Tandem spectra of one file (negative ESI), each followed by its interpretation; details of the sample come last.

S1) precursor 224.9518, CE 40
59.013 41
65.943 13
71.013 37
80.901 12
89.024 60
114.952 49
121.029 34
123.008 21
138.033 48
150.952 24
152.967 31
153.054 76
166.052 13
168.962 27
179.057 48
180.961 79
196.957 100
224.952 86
Losses from the precursor: CO to 196.957, CO2 to 180.961. The spectrum may be mixed. Retention time: 160 s.

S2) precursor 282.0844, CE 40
71.060 4
73.029 9 C3H5O2-
106.041 5 C5H4N3- (loss of C5H8N2O5)
108.020 10 C4H2N3O- (loss of C6H10N2O4)
112.002 4
117.018 31 C4H5O4- (loss of C6H7N5O)
133.015 23
150.041 100 C5H4N5O- (loss of C5H8O4)
202.050 5
282.085 39 C10H12N5O5- precursor
[M-H]- of C10H13N5O5; a weak lead is Guanosine, Nc1nc2c(ncn2C2OC(CO)C(O)C2O)c(=O)[nH]1 or something close to it. Likely class: Purine nucleosides. Retention time: 159 s.
Possible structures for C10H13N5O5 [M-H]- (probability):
Guanosine, Nc1nc2c(ncn2C2OC(CO)C(O)C2O)c(=O)[nH]1 (21%)
Crotonoside, Nc1nc(O)nc2c1ncn2C1OC(CO)C(O)C1O (3%)
none of these (76%)

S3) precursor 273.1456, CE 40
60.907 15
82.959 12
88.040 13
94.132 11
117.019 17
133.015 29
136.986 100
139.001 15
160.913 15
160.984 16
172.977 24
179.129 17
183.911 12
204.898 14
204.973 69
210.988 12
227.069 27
No confident match or formula. The spectrum may be mixed. Retention time: 161 s.

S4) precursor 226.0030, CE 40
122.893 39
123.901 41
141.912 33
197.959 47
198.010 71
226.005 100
Reads as inorganic or metal-containing ion. The spectrum may be mixed. Retention time: 160 s.

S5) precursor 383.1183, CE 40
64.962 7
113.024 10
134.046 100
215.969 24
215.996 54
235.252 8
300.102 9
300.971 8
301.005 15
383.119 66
Ion formula probably C14H23O12-. This scan alone may not settle the call. Much of the strong signal is not assigned to this ion. Retention time: 160 s.

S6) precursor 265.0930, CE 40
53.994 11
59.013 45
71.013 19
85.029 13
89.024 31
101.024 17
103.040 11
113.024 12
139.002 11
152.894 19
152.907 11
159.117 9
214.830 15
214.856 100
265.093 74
Composition C10H17O8-; not identified further. Retention time: 160 s.

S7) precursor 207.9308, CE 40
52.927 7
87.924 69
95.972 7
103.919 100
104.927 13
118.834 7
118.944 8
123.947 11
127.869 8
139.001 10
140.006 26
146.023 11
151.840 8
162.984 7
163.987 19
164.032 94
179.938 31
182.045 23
Reads as inorganic or metal-containing ion. Retention time: 161 s.

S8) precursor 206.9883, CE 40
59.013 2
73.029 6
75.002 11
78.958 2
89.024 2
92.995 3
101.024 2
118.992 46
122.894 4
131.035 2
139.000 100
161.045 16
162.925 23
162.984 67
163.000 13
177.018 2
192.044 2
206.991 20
Unknown. The spectrum may be mixed. Retention time: 159 s.

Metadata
Organism: Triticum aestivum
MS platform: Thermo Q Exactive HF-X Orbitrap
Preparation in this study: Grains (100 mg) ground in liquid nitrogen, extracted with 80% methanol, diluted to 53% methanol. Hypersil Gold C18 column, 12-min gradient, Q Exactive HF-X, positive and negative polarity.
Sample: extract: 80% methanol; strain: Zhoumai 22; material: grain; method: negative polarity, C18; sample source: wheat grains
Study: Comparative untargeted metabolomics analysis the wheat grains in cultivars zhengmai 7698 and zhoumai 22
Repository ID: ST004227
